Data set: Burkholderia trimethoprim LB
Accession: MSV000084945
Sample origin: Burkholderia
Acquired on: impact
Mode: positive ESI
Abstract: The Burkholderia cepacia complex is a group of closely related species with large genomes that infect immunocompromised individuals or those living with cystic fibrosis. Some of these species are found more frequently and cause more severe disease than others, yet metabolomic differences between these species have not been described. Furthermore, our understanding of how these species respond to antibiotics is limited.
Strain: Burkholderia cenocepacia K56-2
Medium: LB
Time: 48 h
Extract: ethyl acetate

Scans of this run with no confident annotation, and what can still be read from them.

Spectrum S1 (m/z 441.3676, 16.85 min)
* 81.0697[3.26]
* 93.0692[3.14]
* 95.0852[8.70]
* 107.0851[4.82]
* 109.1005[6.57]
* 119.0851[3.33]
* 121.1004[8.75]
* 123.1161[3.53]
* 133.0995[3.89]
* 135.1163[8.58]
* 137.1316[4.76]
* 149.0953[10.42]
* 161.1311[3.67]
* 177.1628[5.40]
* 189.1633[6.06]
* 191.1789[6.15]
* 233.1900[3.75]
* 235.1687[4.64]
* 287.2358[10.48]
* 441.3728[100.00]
[M+H]+ of C30H48O2; probably 11-oxo-alpha-amyrin, CC1CCC2(C)CCC3(C)C(=CC(=O)C4C5(C)CCC(O)C(C)(C)C5CCC43C)C2C1C or a near isomer.
Assigned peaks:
  81.0697 C6H9+
  93.0692 C7H9+
  95.0852 C7H11+
  107.0851 C8H11+
  109.1005 C8H13+
  119.0851 C9H11+
  121.1004 C9H13+
  123.1161 C9H15+
  135.1163 C10H15+
  137.1316 C10H17+
  149.0953 C10H13O+
  161.1311 C12H17+
  177.1628 C13H21+
  189.1633 C14H21+
  191.1789 C14H23+
  233.1900 C16H25O+
  235.1687 C15H23O2+
  287.2358 C20H31O+
  441.3728 C30H49O2+ (precursor)
Chance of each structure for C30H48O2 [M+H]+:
  11-oxo-beta-amyrin, CC1(C)CCC2(C)CCC3(C)C(=CC(=O)C4C5(C)CCC(O)C(C)(C)C5CCC43C)C2C1, p=0.28
  11-oxo-alpha-amyrin, CC1CCC2(C)CCC3(C)C(=CC(=O)C4C5(C)CCC(O)C(C)(C)C5CCC43C)C2C1C, p=0.17
  other, p=0.55

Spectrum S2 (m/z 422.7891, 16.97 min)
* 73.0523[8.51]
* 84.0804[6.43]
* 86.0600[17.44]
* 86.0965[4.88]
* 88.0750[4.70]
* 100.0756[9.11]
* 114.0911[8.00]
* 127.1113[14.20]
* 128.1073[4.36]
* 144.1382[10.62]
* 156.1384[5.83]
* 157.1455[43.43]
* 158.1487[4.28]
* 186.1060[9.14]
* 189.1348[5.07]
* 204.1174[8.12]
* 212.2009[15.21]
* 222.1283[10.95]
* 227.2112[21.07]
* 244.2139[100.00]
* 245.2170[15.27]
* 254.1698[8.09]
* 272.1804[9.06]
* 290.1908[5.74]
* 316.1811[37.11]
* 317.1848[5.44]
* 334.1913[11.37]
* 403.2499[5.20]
Fragments with one fitting formula: 86.0600 C4H8NO+, 84.0804 C5H10N+. No formula scored well. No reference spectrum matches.

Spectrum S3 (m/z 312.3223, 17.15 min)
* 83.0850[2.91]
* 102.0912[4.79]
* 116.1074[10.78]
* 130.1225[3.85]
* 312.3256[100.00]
Likely formula C20H41NO ([M+H]+, ion C20H42NO+).
Assigned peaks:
  83.0850 C6H11+
  102.0912 C5H12NO+
  116.1074 C6H14NO+
  130.1225 C7H16NO+
  312.3256 C20H42NO+ (precursor)

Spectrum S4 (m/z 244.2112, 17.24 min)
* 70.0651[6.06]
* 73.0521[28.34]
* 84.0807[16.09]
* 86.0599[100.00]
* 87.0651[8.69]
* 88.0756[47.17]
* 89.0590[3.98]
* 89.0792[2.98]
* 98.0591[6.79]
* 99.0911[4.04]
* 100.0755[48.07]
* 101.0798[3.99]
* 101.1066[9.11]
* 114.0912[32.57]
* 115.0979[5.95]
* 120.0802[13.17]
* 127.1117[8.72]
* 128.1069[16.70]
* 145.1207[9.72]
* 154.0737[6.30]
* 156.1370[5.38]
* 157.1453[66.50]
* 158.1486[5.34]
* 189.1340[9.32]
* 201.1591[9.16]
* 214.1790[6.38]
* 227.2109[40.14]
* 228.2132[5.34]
Fragments with one fitting formula: 101.1066 C5H13N2+, 84.0807 C5H10N+, 70.0651 C4H8N+. Possible markers: 84.0807 (lysine or pipecolate immonium). No formula scored well. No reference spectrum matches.

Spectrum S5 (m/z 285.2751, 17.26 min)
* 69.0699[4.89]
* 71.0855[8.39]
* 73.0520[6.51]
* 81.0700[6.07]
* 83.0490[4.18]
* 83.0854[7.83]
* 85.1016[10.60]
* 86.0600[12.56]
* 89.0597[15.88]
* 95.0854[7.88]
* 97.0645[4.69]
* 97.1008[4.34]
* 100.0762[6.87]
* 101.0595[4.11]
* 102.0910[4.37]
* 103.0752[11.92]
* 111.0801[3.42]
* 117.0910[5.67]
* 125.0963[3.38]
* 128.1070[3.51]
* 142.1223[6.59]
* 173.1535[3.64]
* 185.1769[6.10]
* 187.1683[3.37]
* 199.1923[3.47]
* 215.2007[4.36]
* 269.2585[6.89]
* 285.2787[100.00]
Fragments with one fitting formula: 85.1016 C6H13+, 83.0854 C6H11+, 81.0700 C6H9+, 71.0855 C5H11+, 69.0699 C5H9+. No formula scored well. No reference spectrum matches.

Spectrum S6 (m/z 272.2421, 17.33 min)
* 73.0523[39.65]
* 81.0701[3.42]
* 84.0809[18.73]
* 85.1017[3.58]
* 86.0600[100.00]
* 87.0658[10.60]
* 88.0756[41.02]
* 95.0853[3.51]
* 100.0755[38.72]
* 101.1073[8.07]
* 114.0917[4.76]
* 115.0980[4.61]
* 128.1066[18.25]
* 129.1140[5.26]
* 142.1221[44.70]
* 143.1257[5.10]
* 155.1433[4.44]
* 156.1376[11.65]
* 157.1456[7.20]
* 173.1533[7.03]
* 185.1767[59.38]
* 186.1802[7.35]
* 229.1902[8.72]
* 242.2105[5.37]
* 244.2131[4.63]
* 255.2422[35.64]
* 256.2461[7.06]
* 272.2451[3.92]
Fragments with one fitting formula: 101.1073 C5H13N2+, 84.0809 C5H10N+. Possible markers: 84.0809 (lysine or pipecolate immonium). No formula scored well. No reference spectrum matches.

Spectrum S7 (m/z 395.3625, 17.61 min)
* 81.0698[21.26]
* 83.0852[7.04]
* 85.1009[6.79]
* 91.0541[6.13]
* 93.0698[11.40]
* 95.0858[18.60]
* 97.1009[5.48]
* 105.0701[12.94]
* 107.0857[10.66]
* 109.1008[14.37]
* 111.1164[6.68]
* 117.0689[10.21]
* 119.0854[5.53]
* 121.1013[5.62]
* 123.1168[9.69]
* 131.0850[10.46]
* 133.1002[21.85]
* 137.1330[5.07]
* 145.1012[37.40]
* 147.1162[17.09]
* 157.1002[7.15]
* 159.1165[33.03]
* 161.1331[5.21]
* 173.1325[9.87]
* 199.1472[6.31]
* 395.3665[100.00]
Likely formula C29H50O2 ([M+H-2H2O]+, ion C29H47+). Likely class: Steroids and steroid derivatives.
Assigned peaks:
  81.0698 C6H9+
  83.0852 C6H11+
  85.1009 C6H13+
  91.0541 C7H7+
  93.0698 C7H9+
  95.0858 C7H11+
  97.1009 C7H13+
  105.0701 C8H9+
  107.0857 C8H11+
  109.1008 C8H13+
  111.1164 C8H15+
  117.0689 C9H9+
  119.0854 C9H11+
  121.1013 C9H13+
  123.1168 C9H15+
  131.0850 C10H11+
  133.1002 C10H13+
  137.1330 C10H17+
  145.1012 C11H13+
  147.1162 C11H15+
  157.1002 C12H13+
  159.1165 C12H15+
  161.1331 C12H17+
  173.1325 C13H17+
  199.1472 C15H19+
  395.3665 C29H47+ (precursor)

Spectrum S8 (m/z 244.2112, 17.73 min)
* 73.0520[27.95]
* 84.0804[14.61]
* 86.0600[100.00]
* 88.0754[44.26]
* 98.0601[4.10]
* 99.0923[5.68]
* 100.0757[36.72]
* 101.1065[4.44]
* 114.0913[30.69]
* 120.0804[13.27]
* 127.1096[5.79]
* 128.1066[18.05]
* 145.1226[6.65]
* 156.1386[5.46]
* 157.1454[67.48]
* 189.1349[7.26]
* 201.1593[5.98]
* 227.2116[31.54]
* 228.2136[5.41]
Fragments with one fitting formula: 84.0804 C5H10N+. No formula scored well. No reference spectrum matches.

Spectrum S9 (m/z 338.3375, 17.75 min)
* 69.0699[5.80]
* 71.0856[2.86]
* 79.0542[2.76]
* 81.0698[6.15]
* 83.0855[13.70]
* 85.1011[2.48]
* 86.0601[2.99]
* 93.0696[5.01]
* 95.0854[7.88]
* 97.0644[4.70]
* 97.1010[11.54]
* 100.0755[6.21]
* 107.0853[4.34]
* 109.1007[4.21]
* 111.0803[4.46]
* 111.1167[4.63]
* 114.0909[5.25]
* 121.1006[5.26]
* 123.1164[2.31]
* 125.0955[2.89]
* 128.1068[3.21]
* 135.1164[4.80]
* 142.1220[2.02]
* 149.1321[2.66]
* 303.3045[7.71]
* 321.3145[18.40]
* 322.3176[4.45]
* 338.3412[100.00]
Ion formula probably C22H44NO+.
Assigned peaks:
  69.0699 C5H9+
  71.0856 C5H11+
  79.0542 C6H7+
  81.0698 C6H9+
  83.0855 C6H11+
  85.1011 C6H13+
  86.0601 C4H8NO+
  93.0696 C7H9+
  95.0854 C7H11+
  97.0644 C6H9O+
  97.1010 C7H13+
  100.0755 C5H10NO+
  107.0853 C8H11+
  109.1007 C8H13+
  111.0803 C7H11O+
  111.1167 C8H15+
  114.0909 C6H12NO+
  121.1006 C9H13+
  123.1164 C9H15+
  125.0955 C8H13O+
  128.1068 C7H14NO+
  135.1164 C10H15+
  142.1220 C8H16NO+
  149.1321 C11H17+
  303.3045 C22H39+
  321.3145 C22H41O+
  338.3412 C22H44NO+ (precursor)

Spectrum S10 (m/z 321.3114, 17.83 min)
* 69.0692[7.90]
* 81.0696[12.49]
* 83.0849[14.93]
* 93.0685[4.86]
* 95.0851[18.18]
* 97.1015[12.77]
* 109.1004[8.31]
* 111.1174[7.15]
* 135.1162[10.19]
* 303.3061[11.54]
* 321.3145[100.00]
Ion formula C22H41O+; adduct and structure open.
Assigned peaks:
  69.0692 C5H9+
  81.0696 C6H9+
  83.0849 C6H11+
  93.0685 C7H9+
  95.0851 C7H11+
  97.1015 C7H13+
  109.1004 C8H13+
  111.1174 C8H15+
  135.1162 C10H15+
  303.3061 C22H39+
  321.3145 C22H41O+ (precursor)

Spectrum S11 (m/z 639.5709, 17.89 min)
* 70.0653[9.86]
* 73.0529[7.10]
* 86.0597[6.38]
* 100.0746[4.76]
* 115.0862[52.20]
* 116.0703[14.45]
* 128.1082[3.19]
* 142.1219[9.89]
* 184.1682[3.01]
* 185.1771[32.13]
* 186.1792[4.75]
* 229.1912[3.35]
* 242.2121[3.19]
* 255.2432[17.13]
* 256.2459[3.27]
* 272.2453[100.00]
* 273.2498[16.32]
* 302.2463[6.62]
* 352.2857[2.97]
Fragments with one fitting formula: 116.0703 C5H10NO2+, 115.0862 C5H11N2O+, 86.0597 C4H8NO+, 70.0653 C4H8N+. No formula scored well. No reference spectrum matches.

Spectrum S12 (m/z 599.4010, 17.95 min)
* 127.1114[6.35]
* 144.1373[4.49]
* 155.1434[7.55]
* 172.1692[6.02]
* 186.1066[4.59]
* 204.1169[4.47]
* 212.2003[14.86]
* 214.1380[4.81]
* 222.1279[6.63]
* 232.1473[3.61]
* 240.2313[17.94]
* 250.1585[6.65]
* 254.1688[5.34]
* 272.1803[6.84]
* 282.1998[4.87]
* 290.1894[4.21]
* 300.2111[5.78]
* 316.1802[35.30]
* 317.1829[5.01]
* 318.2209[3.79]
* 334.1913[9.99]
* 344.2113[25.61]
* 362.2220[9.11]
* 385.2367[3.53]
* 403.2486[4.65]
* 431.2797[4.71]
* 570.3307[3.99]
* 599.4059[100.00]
No formula scored well. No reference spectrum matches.

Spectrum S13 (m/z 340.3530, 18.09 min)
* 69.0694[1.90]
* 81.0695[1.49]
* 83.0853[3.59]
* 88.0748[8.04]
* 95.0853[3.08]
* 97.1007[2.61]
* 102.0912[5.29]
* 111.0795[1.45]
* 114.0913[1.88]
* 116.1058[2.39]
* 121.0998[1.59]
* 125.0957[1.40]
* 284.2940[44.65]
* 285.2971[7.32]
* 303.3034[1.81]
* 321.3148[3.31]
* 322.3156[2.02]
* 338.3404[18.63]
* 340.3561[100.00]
Likely formula C22H45NO ([M+H]+, ion C22H46NO+). Likely class: Fatty Acyls.
Assigned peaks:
  69.0694 C5H9+
  83.0853 C6H11+
  88.0748 C4H10NO+
  95.0853 C7H11+
  97.1007 C7H13+
  102.0912 C5H12NO+
  114.0913 C6H12NO+
  116.1058 C6H14NO+
  284.2940 C18H38NO+
  340.3561 C22H46NO+ (precursor)
Chance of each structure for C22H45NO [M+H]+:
  N-butyloctadecanamide, CCCCCCCCCCCCCCCCCC(=O)NCCCC, p=0.23
  other, p=0.77

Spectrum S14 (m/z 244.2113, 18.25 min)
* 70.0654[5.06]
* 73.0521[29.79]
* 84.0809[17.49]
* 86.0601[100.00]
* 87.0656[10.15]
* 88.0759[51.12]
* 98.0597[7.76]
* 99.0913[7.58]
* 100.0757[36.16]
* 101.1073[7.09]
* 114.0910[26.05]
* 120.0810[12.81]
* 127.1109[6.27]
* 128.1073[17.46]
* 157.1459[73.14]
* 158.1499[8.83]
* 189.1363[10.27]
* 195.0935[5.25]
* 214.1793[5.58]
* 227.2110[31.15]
Fragments with one fitting formula: 101.1073 C5H13N2+, 99.0913 C5H11N2+, 84.0809 C5H10N+, 70.0654 C4H8N+. Possible markers: 84.0809 (lysine or pipecolate immonium). No formula scored well. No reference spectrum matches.

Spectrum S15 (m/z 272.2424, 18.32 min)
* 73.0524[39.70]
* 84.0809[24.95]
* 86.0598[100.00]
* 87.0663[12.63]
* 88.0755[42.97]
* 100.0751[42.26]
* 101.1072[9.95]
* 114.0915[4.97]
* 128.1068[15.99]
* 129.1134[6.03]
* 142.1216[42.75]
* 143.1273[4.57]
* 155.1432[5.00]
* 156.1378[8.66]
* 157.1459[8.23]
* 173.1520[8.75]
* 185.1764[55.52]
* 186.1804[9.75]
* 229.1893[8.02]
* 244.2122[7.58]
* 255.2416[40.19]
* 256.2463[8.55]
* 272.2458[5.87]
Fragments with one fitting formula: 101.1072 C5H13N2+, 84.0809 C5H10N+. Possible markers: 84.0809 (lysine or pipecolate immonium). No formula scored well. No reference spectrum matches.
